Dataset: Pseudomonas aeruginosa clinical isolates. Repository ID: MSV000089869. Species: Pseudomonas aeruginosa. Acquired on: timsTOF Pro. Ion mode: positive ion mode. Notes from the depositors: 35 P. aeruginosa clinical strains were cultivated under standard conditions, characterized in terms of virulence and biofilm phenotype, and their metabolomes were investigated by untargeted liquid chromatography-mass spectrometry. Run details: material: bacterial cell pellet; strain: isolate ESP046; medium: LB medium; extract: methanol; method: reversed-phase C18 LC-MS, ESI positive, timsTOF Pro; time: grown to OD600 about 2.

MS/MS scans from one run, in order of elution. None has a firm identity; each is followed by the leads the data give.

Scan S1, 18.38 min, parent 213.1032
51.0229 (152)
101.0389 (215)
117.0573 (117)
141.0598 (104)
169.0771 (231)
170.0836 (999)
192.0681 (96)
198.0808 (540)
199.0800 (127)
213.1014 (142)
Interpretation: Likely Harmine, COc1ccc2c(c1)[nH]c1c(C)nccc12 (C13H12N2O, [M+H]+). Class: Harmala alkaloids. This scan alone may not settle the call. (p = 0.82).
Structure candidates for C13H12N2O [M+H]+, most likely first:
Harmine, COc1ccc2c(c1)[nH]c1c(C)nccc12: 0.82
not listed: 0.18
Assigned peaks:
51.0229 = C4H3+
101.0389 = C8H5+
117.0573 = C8H7N+•
169.0771 = C11H9N2+ loss of C2H4O
170.0836 = C11H10N2+•
213.1014 = C13H13N2O+ (precursor)

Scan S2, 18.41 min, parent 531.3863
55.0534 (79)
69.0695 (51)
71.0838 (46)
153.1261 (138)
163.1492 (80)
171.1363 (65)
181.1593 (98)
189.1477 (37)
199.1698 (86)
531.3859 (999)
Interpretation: Ion formula C27H56NaO8+; adduct and structure open. Another ion of the same compound would help confirm this.

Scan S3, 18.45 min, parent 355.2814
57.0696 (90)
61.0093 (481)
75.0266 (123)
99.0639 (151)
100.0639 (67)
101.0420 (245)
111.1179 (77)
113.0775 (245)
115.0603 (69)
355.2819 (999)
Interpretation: By mass alone: 57.0696 C4H9+.

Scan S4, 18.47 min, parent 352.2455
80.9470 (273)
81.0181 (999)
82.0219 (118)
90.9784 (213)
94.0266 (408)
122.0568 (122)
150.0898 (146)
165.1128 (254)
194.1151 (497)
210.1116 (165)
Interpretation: Likely formula C18H35NO4 ([M+Na]+, ion C18H35NNaO4+). (p = 0.73).
Structure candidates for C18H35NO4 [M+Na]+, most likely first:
CCCCCCCCC1OOC(CCCCCCCC(N)=O)O1 (in silico): 0.19
not listed: 0.81
Assigned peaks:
81.0181 = CH5O4+
94.0266 = C3H5NNaO+
122.0568 = C5H9NNaO+
150.0898 = C7H13NNaO+
165.1128 = C7H17O4+
194.1151 = C9H17NNaO2+

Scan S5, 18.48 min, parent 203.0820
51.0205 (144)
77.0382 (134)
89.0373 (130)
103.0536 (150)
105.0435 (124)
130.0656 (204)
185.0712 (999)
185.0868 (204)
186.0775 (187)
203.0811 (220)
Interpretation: Likely formula C11H10N2O2 ([M+H]+, ion C11H11N2O2+). (p = 0.86).
Structure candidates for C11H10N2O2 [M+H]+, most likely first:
Vasicinone, O=c1c2ccccc2nc2n1CCC2O: 0.22
not listed: 0.78
Assigned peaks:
77.0382 = C6H5+
103.0536 = C8H7+
130.0656 = C9H8N+ loss of C2H3NO2
185.0712 = C11H9N2O+ loss of H2O
203.0811 = C11H11N2O2+ (precursor)

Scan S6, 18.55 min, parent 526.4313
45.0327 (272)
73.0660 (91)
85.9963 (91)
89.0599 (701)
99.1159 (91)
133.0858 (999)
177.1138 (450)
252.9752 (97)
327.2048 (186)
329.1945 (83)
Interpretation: Likely formula C27H56O8 ([M+NH4]+, ion C27H60NO8+). Class: Organooxygen compounds. This scan alone may not settle the call. (p = 0.90).
Assigned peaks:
45.0327 = C2H5O+
99.1159 = C7H15+

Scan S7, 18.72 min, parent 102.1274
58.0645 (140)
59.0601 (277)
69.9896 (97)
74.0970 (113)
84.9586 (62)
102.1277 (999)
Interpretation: Likely formula C6H15N ([M+H]+, ion C6H16N+).

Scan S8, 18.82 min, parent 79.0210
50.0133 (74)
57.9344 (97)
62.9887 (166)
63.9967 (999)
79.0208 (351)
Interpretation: Ion formula C2H7OS+; adduct and structure open. This scan alone may not settle the call.
